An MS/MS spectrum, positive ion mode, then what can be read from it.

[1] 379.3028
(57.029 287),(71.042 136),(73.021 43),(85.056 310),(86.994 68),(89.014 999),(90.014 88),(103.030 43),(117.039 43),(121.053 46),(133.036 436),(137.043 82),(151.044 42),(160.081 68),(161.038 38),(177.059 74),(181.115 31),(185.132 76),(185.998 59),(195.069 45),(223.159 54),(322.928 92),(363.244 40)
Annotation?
Ion formula C20H43O6+; adduct and structure open. This scan alone may not settle the call. Some main peaks are unassigned, so the spectrum may be mixed. It comes off at 143 s.

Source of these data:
Species: Antarctic bacteria
Acquired on: Agilent QTOF
Study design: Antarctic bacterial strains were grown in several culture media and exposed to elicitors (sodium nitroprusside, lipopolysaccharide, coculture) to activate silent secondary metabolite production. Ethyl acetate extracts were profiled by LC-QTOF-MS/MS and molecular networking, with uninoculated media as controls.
This injection: treatment: sodium nitroprusside (SNP)
Study: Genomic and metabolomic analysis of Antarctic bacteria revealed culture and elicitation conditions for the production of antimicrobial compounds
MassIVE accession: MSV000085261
